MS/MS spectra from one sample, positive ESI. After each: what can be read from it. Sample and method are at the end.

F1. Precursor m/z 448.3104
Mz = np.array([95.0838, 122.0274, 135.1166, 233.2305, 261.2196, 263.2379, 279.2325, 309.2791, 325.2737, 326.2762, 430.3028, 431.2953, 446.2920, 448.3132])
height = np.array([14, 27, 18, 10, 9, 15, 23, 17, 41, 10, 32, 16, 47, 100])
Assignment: Fragments with one fitting formula: 135.1166 C10H15+. Elutes at 403 s.

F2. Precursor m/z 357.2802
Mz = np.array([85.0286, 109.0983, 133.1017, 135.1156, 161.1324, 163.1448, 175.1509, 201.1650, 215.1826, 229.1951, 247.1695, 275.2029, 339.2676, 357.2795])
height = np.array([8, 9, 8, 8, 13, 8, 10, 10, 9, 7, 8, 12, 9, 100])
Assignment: Ion formula C24H37O2+; adduct and structure open. Elutes at 403 s.

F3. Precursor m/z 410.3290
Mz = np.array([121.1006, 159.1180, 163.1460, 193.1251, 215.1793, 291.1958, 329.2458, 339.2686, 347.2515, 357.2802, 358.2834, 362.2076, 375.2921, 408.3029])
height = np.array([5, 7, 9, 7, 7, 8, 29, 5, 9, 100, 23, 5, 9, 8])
assignment = ["C9H13+", "C12H15+", "", "", "C16H23+", "", "C22H33O2+", "C24H35O+", "", "C24H37O2+", "", "", "C24H39O3+", ""]
Assignment: [M+NH4]+ of C24H40O4; a weak lead is ChenoDeoxyCholic acid, CC(CCC(=O)O)C1CCC2C3C(O)CC4CC(O)CCC4(C)C3CCC12C or something close to it. Likely class: Steroids and steroid derivatives. Estimated probability 0.56. Elutes at 406 s.
Possible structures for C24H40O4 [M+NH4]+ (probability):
ChenoDeoxyCholic acid, CC(CCC(=O)O)C1CCC2C3C(O)CC4CC(O)CCC4(C)C3CCC12C, p=15%
Hyodeoxycholic acid, CC(CCC(=O)O)C1CCC2C3CC(O)C4CC(O)CCC4(C)C3CCC12C, p=3%
other, p=82%

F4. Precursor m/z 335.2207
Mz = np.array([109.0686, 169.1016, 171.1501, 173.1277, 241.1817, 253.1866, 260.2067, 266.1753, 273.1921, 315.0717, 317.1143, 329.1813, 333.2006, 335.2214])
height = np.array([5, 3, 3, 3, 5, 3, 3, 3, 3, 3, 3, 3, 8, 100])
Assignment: Fragments with one fitting formula: 171.1501 C9H19N2O+. Elutes at 402 s.

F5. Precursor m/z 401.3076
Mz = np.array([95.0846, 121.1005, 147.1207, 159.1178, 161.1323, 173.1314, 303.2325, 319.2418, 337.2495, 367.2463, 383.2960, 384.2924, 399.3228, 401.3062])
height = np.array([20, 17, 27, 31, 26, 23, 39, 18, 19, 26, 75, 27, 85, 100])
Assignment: Tentative composition C26H41O3+. Elutes at 403 s.

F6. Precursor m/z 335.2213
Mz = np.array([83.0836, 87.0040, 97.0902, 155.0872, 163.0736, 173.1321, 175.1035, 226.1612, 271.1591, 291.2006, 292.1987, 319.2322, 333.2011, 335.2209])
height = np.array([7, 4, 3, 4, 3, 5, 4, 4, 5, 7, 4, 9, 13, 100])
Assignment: Ion formula C20H31O4+; adduct and structure open. A better scan would help confirm this. Elutes at 398 s.

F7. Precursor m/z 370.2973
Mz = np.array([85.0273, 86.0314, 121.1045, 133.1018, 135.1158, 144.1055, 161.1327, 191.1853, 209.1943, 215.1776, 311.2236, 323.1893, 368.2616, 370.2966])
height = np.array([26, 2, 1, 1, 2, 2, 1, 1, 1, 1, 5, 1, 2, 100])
assignment = ["C4H5O2+", "", "", "C10H13+", "C10H15+", "", "C12H17+", "", "", "", "C18H31O4+", "", "", "C21H40NO4+ (precursor)"]
Assignment: Ion formula C21H40NO4+; adduct and structure open. A better scan would help confirm this. Estimated probability 0.95. Elutes at 400 s.

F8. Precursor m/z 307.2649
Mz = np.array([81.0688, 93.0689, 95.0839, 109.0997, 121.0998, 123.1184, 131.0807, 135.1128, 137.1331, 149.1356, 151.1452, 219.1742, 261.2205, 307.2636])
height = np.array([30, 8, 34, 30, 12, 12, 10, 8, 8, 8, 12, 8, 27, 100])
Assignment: Ion formula C20H35O2+; adduct and structure open. A better scan would help confirm this. Elutes at 403 s.

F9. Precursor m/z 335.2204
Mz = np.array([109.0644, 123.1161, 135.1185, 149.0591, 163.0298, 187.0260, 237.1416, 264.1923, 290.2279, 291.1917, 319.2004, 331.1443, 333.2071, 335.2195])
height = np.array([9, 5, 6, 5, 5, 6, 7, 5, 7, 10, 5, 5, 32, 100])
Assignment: Tentative composition C20H31O4+. A better scan would help confirm this. Elutes at 405 s.

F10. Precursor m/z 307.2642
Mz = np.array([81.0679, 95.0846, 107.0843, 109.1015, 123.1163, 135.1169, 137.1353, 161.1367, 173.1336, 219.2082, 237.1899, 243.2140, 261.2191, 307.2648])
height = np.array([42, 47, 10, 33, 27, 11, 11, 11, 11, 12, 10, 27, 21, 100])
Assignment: Ion formula C20H35O2+; adduct and structure open. A better scan would help confirm this. Elutes at 405 s.

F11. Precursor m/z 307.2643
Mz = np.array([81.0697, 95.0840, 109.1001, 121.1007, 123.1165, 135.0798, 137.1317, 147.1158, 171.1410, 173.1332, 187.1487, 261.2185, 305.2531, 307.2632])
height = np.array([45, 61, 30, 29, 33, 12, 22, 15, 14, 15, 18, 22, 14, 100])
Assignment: Ion formula C20H35O2+; adduct and structure open. Elutes at 406 s.

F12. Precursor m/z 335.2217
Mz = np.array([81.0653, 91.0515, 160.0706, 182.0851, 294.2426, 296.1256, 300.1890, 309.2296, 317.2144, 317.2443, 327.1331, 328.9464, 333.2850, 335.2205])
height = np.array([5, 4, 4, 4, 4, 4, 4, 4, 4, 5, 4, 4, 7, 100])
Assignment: Tentative composition C20H31O4+. Elutes at 400 s.

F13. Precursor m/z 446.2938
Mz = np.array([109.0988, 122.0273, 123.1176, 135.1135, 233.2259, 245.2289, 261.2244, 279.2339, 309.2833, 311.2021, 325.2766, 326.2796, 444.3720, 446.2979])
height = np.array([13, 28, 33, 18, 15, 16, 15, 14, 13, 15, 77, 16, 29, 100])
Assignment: Fragments with one fitting formula: 123.1176 C9H15+. Elutes at 405 s.

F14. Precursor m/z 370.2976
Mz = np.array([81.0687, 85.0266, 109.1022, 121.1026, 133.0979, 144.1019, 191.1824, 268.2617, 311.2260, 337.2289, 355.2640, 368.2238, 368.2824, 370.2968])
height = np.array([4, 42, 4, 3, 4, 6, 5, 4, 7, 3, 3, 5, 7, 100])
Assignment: Ion formula C21H40NO4+; adduct and structure open. Elutes at 399 s.

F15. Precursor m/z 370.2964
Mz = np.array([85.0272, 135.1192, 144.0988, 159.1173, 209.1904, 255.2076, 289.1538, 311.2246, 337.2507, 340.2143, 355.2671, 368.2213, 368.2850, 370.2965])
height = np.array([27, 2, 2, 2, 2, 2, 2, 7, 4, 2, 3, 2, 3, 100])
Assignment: Ion formula C21H40NO4+; adduct and structure open. A better scan would help confirm this. Elutes at 403 s.

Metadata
Organism: Mus musculus
Instrument: maXis
Study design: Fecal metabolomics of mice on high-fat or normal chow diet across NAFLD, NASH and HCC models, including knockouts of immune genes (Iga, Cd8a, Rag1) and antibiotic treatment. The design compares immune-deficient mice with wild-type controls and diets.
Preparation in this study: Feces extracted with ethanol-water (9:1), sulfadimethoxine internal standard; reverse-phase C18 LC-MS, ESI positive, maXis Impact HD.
Sample: genotype: Iga knockout; extract: ethanol-water (9:1); strain: C57Bl/6; treatment: high-fat diet; antibiotics: none; material: feces; health: obese no IgA; method: reverse phase C18, ESI positive, maXis Impact HD; time: 11 months
Data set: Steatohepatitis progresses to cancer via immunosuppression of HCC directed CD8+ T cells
